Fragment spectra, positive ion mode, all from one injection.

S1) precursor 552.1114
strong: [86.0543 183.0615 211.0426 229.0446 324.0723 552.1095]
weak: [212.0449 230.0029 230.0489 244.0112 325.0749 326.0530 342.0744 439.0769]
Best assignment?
Candidate ion formulas, none certain: C17H29N3NaO12P2+ (score 0.52, explains 93%). The first would be C17H29N3O12P2 as [M+Na]+. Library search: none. RT = 2.8 min

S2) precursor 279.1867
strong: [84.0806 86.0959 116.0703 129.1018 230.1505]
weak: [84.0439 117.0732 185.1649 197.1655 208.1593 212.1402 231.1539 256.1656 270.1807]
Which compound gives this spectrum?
Tentative composition C19H23N2+. A better scan would help confirm this. Much of the strong signal is not assigned to this ion. RT = 2.1 min

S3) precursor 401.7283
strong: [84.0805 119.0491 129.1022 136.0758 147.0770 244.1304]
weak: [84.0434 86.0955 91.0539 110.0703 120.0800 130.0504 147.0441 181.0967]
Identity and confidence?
Small ions: 120.0800 C8H10N+, 91.0539 C7H7+, 86.0955 C5H12N+, 84.0805 C5H10N+. Possible markers: 84.0805 (lysine or pipecolate immonium). No formula scored well. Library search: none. RT = 2.2 min

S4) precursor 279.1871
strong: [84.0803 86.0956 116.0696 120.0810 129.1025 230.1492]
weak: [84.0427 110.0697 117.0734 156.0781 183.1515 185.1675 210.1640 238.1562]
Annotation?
Tentative composition C19H23N2+. A better scan would help confirm this. Much of the strong signal is not assigned to this ion. RT = 2.1 min

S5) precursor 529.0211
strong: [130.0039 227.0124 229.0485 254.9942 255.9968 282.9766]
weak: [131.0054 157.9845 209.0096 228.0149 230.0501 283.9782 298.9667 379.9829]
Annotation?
Candidate ion formulas, none certain: C18H13N2O17+ (score 0.10, explains 94%). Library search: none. RT = 3.0 min

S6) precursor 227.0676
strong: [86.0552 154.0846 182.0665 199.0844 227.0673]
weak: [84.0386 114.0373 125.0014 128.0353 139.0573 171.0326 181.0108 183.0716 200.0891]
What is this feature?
Tentative composition C12H12NaO3+. Another ion of the same compound would help confirm this. Much of the strong signal is not assigned to this ion. RT = 2.8 min

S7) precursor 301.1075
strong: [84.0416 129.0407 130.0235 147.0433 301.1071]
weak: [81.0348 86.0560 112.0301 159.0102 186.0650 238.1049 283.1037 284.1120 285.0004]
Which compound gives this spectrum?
No formula scored well. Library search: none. RT = 2.9 min

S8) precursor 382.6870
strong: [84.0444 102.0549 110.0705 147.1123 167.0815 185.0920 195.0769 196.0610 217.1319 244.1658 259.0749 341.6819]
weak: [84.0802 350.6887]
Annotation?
Small ions: 102.0549 C4H8NO2+, 84.0802 C5H10N+, 84.0444 C4H6NO+. Possible markers: 84.0444 (glutamate or glutamine fragment). No formula scored well. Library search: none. RT = 2.2 min

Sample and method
Species named by the depositors: Homo sapiens
Mass spectrometer: maXis
Sample metadata: setting: anaerobic; strain: Catabacter hongkongensis AB8 9; material: culture supernatant; method: C18 reverse phase, positive ESI, maXis Impact HD; medium: tryptic soy broth; extract: SPE, 100% methanol elution
Study: HMP cultures full set
MassIVE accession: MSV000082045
